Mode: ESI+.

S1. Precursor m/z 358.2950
103.039|999 [C4H7O3+]
137.096|727 [C9H13O+]
89.060|569
84.045|561 [C4H6NO+]
341.181|561
220.133|558
270.130|547
67.055|451 [C5H7+]
277.155|375
109.101|356 [C8H13+]
184.133|356 [C10H18NO2+]
166.123|352 [C10H16NO+]
133.086|352
140.068|348
87.044|336 [C4H7O2+]
230.139|328 [C11H20NO4+]
154.123|291 [C9H16NO+]
119.085|266 [C9H11+]
70.066|175 [C4H8N+]
84.081|163 [C5H10N+]
305.148|135
96.045|134 [C5H6NO+]
Result: Best ion formula, uncertain: C20H40NO4+. Retention 2.8 min.

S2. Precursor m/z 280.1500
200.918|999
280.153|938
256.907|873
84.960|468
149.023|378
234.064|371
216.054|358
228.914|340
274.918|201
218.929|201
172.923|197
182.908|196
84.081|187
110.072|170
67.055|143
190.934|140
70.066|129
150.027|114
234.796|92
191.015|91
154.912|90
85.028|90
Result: Likely inorganic or metal-containing ion. A better scan would help confirm this. Retention 2.6 min.

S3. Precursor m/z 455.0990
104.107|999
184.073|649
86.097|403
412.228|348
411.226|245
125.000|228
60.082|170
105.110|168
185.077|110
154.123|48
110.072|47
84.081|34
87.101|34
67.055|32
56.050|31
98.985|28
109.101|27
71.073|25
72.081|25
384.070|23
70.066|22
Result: Fragments with one fitting formula: 104.107 C5H14NO+, 86.097 C5H12N+, 60.082 C3H10N+. No formula scored well. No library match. Retention 2.6 min.

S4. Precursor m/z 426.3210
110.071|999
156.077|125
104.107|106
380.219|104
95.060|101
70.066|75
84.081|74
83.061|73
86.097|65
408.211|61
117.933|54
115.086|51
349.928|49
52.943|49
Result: Tentatively cholic acid, CC(CCC(=O)O)C1CCC2C3C(O)CC4CC(O)CCC4(C)C3CC(O)C12C (C24H40O5, [M+NH4]+). A better scan would help confirm this. Retention 2.7 min.
Ranked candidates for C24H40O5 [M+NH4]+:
- cholic acid, CC(CCC(=O)O)C1CCC2C3C(O)CC4CC(O)CCC4(C)C3CC(O)C12C: 61%
- something else: 39%

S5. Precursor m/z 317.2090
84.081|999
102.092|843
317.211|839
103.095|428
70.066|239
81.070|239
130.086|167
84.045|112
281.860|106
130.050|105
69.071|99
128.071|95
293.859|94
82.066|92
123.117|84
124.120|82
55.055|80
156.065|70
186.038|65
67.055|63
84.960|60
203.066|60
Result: Fragments with one fitting formula: 84.081 C5H10N+, 84.045 C4H6NO+, 82.066 C5H8N+, 81.070 C6H9+, 70.066 C4H8N+, 69.071 C5H9+, 67.055 C5H7+, 55.055 C4H7+. No formula scored well. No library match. Retention 2.7 min.

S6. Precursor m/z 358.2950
270.130|999
103.039|658 [C4H7O3+]
89.060|593
137.096|548 [C9H13O+]
84.045|474 [C4H6NO+]
220.133|454
230.138|419 [C11H20NO4+]
67.055|407 [C5H7+]
341.178|238
70.066|236 [C4H8N+]
95.086|236 [C7H11+]
184.133|230 [C10H18NO2+]
86.097|229 [C5H12N+]
84.081|227 [C5H10N+]
340.135|215
166.123|207 [C10H16NO+]
87.045|202 [C4H7O2+]
180.100|190
91.055|180 [C7H7+]
109.101|179 [C8H13+]
116.071|165 [C5H10NO2+]
133.086|163
Result: Best ion formula, uncertain: C20H40NO4+. Retention 2.8 min.

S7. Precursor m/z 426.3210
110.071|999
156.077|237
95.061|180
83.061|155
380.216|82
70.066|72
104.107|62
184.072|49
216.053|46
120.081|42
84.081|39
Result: Tentatively cholic acid, CC(CCC(=O)O)C1CCC2C3C(O)CC4CC(O)CCC4(C)C3CC(O)C12C (C24H40O5, [M+NH4]+). A better scan would help confirm this. Retention 2.7 min.
Ranked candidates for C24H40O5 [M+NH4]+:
- cholic acid, CC(CCC(=O)O)C1CCC2C3C(O)CC4CC(O)CCC4(C)C3CC(O)C12C: 60%
- something else: 40%

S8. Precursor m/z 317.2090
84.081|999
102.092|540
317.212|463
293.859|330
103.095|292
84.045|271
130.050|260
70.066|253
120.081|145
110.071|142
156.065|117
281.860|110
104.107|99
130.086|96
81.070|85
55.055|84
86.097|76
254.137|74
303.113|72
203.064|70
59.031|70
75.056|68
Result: Fragments with one fitting formula: 104.107 C5H14NO+, 86.097 C5H12N+, 84.081 C5H10N+, 84.045 C4H6NO+, 81.070 C6H9+, 75.056 C2H7N2O+, 70.066 C4H8N+, 55.055 C4H7+. No formula scored well. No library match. Retention 2.6 min.

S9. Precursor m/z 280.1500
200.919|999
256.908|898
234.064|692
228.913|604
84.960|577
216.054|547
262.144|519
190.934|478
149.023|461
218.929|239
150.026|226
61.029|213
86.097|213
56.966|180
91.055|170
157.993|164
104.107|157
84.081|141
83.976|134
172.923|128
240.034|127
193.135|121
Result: Likely inorganic or metal-containing ion. A better scan would help confirm this. Retention 2.7 min.

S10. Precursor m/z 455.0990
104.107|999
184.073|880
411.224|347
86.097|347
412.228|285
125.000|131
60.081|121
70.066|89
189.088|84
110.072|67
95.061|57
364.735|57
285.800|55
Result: Fragments with one fitting formula: 104.107 C5H14NO+, 95.061 C5H7N2+, 86.097 C5H12N+, 70.066 C4H8N+, 60.081 C3H10N+. No formula scored well. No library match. Retention 2.7 min.

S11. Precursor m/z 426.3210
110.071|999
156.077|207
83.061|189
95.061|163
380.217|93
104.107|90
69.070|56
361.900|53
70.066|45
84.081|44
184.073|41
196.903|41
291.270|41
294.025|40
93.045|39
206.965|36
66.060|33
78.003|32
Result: Best ion formula, uncertain: C24H44NO5+. A better scan would help confirm this. Retention 2.7 min.

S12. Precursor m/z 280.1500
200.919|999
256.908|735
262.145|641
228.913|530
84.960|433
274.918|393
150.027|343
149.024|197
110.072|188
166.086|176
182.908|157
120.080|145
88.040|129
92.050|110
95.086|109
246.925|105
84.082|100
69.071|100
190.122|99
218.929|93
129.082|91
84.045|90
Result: Likely inorganic or metal-containing ion. A better scan would help confirm this. Retention 2.8 min.

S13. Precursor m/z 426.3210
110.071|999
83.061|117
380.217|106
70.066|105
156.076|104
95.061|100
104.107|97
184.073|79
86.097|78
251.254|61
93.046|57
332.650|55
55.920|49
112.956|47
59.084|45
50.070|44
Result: Tentatively cholic acid, CC(CCC(=O)O)C1CCC2C3C(O)CC4CC(O)CCC4(C)C3CC(O)C12C (C24H40O5, [M+NH4]+). A better scan would help confirm this. Retention 2.7 min.
Ranked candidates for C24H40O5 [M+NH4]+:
- cholic acid, CC(CCC(=O)O)C1CCC2C3C(O)CC4CC(O)CCC4(C)C3CC(O)C12C: 61%
- something else: 39%

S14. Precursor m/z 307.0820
137.046|999 [C5H5N4O+]
70.088|285
60.081|149
84.081|129
104.107|105
81.034|92 [C5H5O+]
81.071|82
102.092|81
274.201|79
301.852|77
184.072|77
91.054|69
204.065|65
67.055|65
109.101|61
Result: Best ion formula, uncertain: C16H11N4O3+. The call may need more than this one scan. Retention 2.7 min.

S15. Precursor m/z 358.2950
270.132|999
103.039|671 [C4H7O3+]
70.066|424 [C4H8N+]
89.060|416
86.097|309 [C5H12N+]
133.086|160
87.044|160 [C4H7O2+]
104.107|128 [C5H14NO+]
84.081|116 [C5H10N+]
340.134|112
81.070|109 [C6H9+]
230.138|106 [C11H20NO4+]
116.071|104 [C5H10NO2+]
56.965|101
180.099|94
341.178|92
303.157|84
72.081|82 [C4H10N+]
184.073|78
224.798|75
95.061|75
91.870|73
Result: Best ion formula, uncertain: C20H40NO4+. A better scan would help confirm this. Retention 2.8 min.

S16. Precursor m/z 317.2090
258.133|999 [C12H20NO5+ (C3H9N lost)]
86.097|614 [C5H12N+]
212.127|492 [C11H18NO3+]
230.139|411 [C11H20NO4+ (C4H9NO lost)]
97.029|409 [C5H5O2+]
104.107|352 [C5H14NO+]
85.029|335 [C4H5O2+]
281.860|330
88.040|328 [C3H6NO2+]
128.107|200 [C7H14NO+]
130.050|191 [C5H8NO3+]
174.111|177 [C8H16NO3+]
84.045|175 [C4H6NO+]
293.860|173
144.101|172 [C7H14NO2+]
112.039|165 [C5H6NO2+]
70.066|161 [C4H8N+]
257.136|157
81.034|154 [C5H5O+]
84.081|150 [C5H10N+]
91.054|146 [C7H7+]
138.055|143 [C7H8NO2+]
Result: C15H29N2O5+; most likely C15H28N2O5 as [M+H]+. No structure assigned. Likely class: Carboxylic acids and derivatives. A better scan would help confirm this. Retention 2.8 min.
Ranked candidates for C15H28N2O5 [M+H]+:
- 9-[[(5S)-5-amino-5-carboxypentyl]amino]-9-oxononanoic acid, NC(CCCCNC(=O)CCCCCCCC(=O)O)C(=O)O: 28%
- 9-[[(1S)-5-amino-1-carboxypentyl]amino]-9-oxononanoic acid, NCCCCC(NC(=O)CCCCCCCC(=O)O)C(=O)O (in silico): 10%
- something else: 62%

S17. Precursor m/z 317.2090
84.081|999 [C5H10N+]
317.210|898 [C15H29N2O5+ precursor]
102.092|853 [C5H12NO+]
103.095|333
130.086|221 [C6H12NO2+]
293.862|187
70.066|129 [C4H8N+]
124.120|125
95.086|109 [C7H11+]
81.070|108 [C6H9+]
84.045|107 [C4H6NO+]
86.097|95 [C5H12N+]
129.102|91 [C6H13N2O+]
55.055|80 [C4H7+]
258.132|79 [C12H20NO5+ (C3H9N lost)]
128.070|79 [C6H10NO2+]
104.108|75 [C5H14NO+]
56.965|68
254.138|65 [C13H20NO4+ (C2H9NO lost)]
85.029|60 [C4H5O2+]
135.872|59
68.050|59 [C4H6N+]
Result: C15H29N2O5+; most likely C15H28N2O5 as [M+H]+. No structure assigned. Likely class: Carboxylic acids and derivatives. A better scan would help confirm this. Retention 2.7 min.
Ranked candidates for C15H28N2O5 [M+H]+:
- 9-[[(5S)-5-amino-5-carboxypentyl]amino]-9-oxononanoic acid, NC(CCCCNC(=O)CCCCCCCC(=O)O)C(=O)O: 28%
- 9-[[(1S)-5-amino-1-carboxypentyl]amino]-9-oxononanoic acid, NCCCCC(NC(=O)CCCCCCCC(=O)O)C(=O)O (in silico): 10%
- something else: 62%

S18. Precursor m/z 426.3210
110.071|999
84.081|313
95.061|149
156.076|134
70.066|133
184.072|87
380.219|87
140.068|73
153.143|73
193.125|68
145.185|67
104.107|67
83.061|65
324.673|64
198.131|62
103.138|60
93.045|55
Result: Fragments with one fitting formula: 104.107 C5H14NO+, 95.061 C5H7N2+, 84.081 C5H10N+, 83.061 C4H7N2+, 70.066 C4H8N+. No formula scored well. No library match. Retention 2.8 min.

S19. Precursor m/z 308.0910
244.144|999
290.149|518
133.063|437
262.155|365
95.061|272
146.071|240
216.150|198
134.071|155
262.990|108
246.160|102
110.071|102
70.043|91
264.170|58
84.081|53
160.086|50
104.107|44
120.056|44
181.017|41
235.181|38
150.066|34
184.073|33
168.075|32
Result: Fragments with one fitting formula: 95.061 C5H7N2+, 84.081 C5H10N+. No formula scored well. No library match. Retention 2.8 min.

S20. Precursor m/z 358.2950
270.130|999
70.066|620 [C4H8N+]
103.039|564 [C4H7O3+]
89.060|377
86.097|340 [C5H12N+]
133.087|290
133.097|279
116.071|179 [C5H10NO2+]
230.138|145 [C11H20NO4+]
252.120|141
340.134|139
84.081|139 [C5H10N+]
104.108|117 [C5H14NO+]
69.071|114 [C5H9+]
87.044|113 [C4H7O2+]
56.965|112
55.055|109 [C4H7+]
110.071|89
84.045|82 [C4H6NO+]
Result: Best ion formula, uncertain: C20H40NO4+. A better scan would help confirm this. Retention 2.7 min.

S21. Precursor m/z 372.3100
147.113|999
84.081|951 [C5H10N+]
130.086|603 [C6H12NO2+]
327.202|337
133.086|243
89.060|239
140.069|57
177.112|48
70.066|44 [C4H8N+]
184.074|41
86.097|39
104.107|38
127.033|37
203.146|37
129.102|35
97.115|31
98.984|31
320.181|30
265.946|29
238.907|28
133.820|27
Result: Ion formula C21H42NO4+; adduct and structure open. Likely class: Carboxylic acids and derivatives. Retention 2.8 min.

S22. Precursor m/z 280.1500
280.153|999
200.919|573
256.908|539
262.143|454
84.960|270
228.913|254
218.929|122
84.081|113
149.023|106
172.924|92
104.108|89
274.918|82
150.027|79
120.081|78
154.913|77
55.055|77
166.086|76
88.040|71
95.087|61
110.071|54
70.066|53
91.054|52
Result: Likely inorganic or metal-containing ion. A better scan would help confirm this. Retention 2.7 min.

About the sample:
Source: Papio
Acquired on: Q Exactive
Preparation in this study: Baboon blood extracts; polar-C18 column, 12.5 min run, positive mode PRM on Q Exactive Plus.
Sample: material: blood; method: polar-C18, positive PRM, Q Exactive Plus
Data set: Massive UTEP BB Pos PRM 04192019
